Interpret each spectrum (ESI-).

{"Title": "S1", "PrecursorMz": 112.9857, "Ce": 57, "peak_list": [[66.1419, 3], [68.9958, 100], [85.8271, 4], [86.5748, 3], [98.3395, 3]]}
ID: [M-H]- of C2HF3O2, probably Trifluoroacetic acid, O=C(O)C(F)(F)F. Class: Carboxylic acids and derivatives. This scan alone may not settle the call. Retention 622 s.
Possible structures for C2HF3O2 [M-H]- (probability): Trifluoroacetic acid, O=C(O)C(F)(F)F 0.77 | none of these 0.23
Assigned peaks: 68.9958: CF3- loss of CO2

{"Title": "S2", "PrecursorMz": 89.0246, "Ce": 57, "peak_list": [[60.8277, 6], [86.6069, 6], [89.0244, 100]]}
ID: Tentative composition C3H5O3-. This scan alone may not settle the call. Retention 635 s.

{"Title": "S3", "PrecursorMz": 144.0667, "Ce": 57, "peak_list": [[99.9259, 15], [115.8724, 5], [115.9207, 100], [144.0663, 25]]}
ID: Ion formula C6H10NO3-; adduct and structure open. Much of the strong signal is not assigned to this ion. Retention 620 s.

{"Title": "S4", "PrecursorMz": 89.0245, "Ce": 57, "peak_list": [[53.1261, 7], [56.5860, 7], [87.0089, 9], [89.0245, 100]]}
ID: Tentative composition C3H5O3-. This scan alone may not settle the call. Retention 619 s.

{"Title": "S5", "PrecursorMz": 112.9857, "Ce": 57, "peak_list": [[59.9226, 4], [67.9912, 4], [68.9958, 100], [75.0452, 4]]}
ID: Tentatively Trifluoroacetic acid, O=C(O)C(F)(F)F (C2HF3O2, [M-H]-). Class: Carboxylic acids and derivatives. Retention 632 s.
Possible structures for C2HF3O2 [M-H]- (probability): Trifluoroacetic acid, O=C(O)C(F)(F)F 0.60 | 2,2-difluoro-2-hydroxyacetyl fluoride, O=C(F)C(O)(F)F 0.07 | 3,3,4-trifluorodioxetane, FC1OOC1(F)F 0.05 | none of these 0.28
Assigned peaks: 68.9958: CF3- loss of CO2

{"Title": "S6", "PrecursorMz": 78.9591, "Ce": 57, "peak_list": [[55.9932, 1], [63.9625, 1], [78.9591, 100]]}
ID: Reads as inorganic or metal-containing ion. This scan alone may not settle the call. Retention 621 s.

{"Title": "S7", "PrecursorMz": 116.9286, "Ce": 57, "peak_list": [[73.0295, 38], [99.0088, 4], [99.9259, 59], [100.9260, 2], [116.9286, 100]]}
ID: Unknown. The spectrum may be mixed. Retention 633 s.

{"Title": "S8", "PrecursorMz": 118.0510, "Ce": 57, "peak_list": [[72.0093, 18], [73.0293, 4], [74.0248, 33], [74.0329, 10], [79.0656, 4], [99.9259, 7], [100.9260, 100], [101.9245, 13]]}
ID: No confident match or formula. The spectrum may be mixed. Retention 616 s.

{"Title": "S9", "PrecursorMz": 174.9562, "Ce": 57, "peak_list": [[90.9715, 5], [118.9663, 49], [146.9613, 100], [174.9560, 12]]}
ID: Likely calcium adduct ion: CaC3H3O6-. Retention 634 s.

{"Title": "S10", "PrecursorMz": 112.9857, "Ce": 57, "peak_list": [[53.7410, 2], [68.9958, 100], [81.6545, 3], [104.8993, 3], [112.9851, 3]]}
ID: Tentatively Trifluoroacetic acid, O=C(O)C(F)(F)F (C2HF3O2, [M-H]-). Class: Carboxylic acids and derivatives. This scan alone may not settle the call. Retention 613 s.
Possible structures for C2HF3O2 [M-H]- (probability): Trifluoroacetic acid, O=C(O)C(F)(F)F 0.59 | 2,2-difluoro-2-hydroxyacetyl fluoride, O=C(F)C(O)(F)F 0.06 | difluoromethyl carbonofluoridate, O=C(F)OC(F)F 0.04 | none of these 0.31
Assigned peaks: 68.9958: CF3- loss of CO2 | 112.9851: precursor

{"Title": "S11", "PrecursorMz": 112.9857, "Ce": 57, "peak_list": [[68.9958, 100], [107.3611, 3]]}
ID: [M-H]- of C2HF3O2, probably Trifluoroacetic acid, O=C(O)C(F)(F)F. Class: Carboxylic acids and derivatives. This scan alone may not settle the call. Retention 618 s.
Possible structures for C2HF3O2 [M-H]- (probability): Trifluoroacetic acid, O=C(O)C(F)(F)F 0.77 | none of these 0.23
Assigned peaks: 68.9958: CF3- loss of CO2

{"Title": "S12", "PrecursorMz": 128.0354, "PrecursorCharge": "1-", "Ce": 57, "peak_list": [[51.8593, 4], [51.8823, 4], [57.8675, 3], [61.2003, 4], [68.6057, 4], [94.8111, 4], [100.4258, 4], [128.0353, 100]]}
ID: Ion formula C5H6NO3-; adduct and structure open. This scan alone may not settle the call. Retention 628 s.

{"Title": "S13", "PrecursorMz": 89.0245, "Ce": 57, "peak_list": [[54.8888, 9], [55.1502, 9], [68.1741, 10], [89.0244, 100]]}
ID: Tentative composition C3H5O3-. This scan alone may not settle the call. Retention 608 s.

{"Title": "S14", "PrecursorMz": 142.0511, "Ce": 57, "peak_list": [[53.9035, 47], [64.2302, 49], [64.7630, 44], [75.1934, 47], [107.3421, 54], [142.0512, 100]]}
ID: Tentative composition C6H8NO3-. This scan alone may not settle the call. Much of the strong signal is not assigned to this ion. Retention 636 s.

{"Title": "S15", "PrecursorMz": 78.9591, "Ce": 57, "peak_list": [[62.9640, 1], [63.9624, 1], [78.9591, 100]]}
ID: Reads as inorganic or metal-containing ion. This scan alone may not settle the call. Retention 616 s.

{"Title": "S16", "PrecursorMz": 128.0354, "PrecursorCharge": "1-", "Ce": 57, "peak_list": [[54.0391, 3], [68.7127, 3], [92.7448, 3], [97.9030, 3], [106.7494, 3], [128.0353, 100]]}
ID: Tentative composition C5H6NO3-. This scan alone may not settle the call. Retention 613 s.

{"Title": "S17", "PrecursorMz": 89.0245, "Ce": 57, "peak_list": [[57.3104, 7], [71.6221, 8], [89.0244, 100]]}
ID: Tentative composition C3H5O3-. This scan alone may not settle the call. Retention 624 s.

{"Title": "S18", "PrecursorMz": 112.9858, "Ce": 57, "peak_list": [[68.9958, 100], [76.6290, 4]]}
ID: [M-H]- of C2HF3O2, probably Trifluoroacetic acid, O=C(O)C(F)(F)F. This scan alone may not settle the call. Retention 627 s.
Possible structures for C2HF3O2 [M-H]- (probability): Trifluoroacetic acid, O=C(O)C(F)(F)F 0.76 | none of these 0.24
Assigned peaks: 68.9958: CF3- loss of CO2

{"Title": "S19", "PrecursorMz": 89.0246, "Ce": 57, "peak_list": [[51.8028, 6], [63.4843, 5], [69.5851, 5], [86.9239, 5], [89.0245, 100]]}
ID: Tentative composition C3H5O3-. This scan alone may not settle the call. Retention 639 s.

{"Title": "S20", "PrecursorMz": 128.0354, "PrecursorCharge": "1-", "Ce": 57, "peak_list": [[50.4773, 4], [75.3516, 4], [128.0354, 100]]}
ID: Ion formula C5H6NO3-; adduct and structure open. This scan alone may not settle the call. Retention 633 s.

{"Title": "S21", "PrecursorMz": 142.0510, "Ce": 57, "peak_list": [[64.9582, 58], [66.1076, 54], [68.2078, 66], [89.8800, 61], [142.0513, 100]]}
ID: Tentative composition C6H8NO3-. This scan alone may not settle the call. Much of the strong signal is not assigned to this ion. Retention 626 s.

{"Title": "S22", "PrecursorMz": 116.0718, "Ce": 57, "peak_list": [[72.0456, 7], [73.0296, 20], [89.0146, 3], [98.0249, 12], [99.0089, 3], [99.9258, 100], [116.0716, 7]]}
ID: C5H10NO2-; most likely C5H11NO2 as [M-H]-. No structure assigned. Much of the strong signal is not assigned to this ion. The spectrum may be mixed. Retention 617 s.

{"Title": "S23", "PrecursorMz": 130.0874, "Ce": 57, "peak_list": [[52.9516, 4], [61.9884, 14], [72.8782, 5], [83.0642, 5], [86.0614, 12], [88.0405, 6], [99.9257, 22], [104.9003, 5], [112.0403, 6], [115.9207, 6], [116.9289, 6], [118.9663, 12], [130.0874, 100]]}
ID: Ion formula C6H12NO2-; adduct and structure open. Retention 629 s.

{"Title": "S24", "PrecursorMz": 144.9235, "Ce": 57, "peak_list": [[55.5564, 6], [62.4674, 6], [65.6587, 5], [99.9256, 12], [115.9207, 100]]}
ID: Reads as inorganic or metal-containing ion. Retention 628 s.

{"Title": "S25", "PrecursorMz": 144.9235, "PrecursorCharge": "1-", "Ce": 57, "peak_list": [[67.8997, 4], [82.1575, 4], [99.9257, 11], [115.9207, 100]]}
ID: Reads as inorganic or metal-containing ion. This scan alone may not settle the call. Retention 619 s.

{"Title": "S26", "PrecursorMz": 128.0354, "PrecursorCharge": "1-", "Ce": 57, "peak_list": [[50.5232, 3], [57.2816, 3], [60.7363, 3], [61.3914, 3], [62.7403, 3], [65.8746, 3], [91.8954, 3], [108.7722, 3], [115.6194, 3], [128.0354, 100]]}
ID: Ion formula C5H6NO3-; adduct and structure open. This scan alone may not settle the call. Retention 618 s.

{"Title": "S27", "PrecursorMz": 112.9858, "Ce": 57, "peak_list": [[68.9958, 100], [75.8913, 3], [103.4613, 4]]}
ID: [M-H]- of C2HF3O2, probably Trifluoroacetic acid, O=C(O)C(F)(F)F. This scan alone may not settle the call. Retention 637 s.
Possible structures for C2HF3O2 [M-H]- (probability): Trifluoroacetic acid, O=C(O)C(F)(F)F 0.76 | none of these 0.24
Assigned peaks: 68.9958: CF3- loss of CO2

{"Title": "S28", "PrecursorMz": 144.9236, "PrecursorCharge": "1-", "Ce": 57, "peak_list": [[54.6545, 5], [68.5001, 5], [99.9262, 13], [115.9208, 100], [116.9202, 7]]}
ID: Reads as inorganic or metal-containing ion. Retention 623 s.

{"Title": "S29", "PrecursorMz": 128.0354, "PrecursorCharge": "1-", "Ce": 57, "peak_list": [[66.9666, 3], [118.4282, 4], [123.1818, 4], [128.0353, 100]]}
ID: Ion formula C5H6NO3-; adduct and structure open. This scan alone may not settle the call. Retention 623 s.

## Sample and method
Organism listed for the study: Eggerthella lenta
Instrument: Thermo Q Exactive HF hybrid Orbitrap
Sample: material: Bacterial culture supernatant; arg group: R; time: 56; sample: R_c_TP4i_2; strain: c
Title: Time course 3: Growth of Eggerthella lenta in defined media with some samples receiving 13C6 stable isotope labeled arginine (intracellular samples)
